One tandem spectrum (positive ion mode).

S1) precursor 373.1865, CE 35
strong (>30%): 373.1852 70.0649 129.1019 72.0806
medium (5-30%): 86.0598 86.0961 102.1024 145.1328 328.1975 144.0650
Ion formula probably C19H25N4O4+. This scan alone may not settle the call. Estimated probability 0.74. Eluted at 1.7 min.
Assigned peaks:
  373.1852: C19H25N4O4+ (precursor)
  145.1328: C7H17N2O+
  144.0650: C6H10NO3+
  129.1019: C6H13N2O+
  102.1024: C4H12N3+
  86.0961: C5H12N+
  86.0598: C4H8NO+
  72.0806: C4H10N+
  70.0649: C4H8N+

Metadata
Organism: Homo sapiens
Mass spectrometer: Obitrap ID-X Tribrid
Clinical group: deceased body donor
Decomposition stage: Fresh
Method: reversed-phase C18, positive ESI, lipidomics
Material: tibial bone
Time: 2-10 days (fresh, pre-placement)
Title: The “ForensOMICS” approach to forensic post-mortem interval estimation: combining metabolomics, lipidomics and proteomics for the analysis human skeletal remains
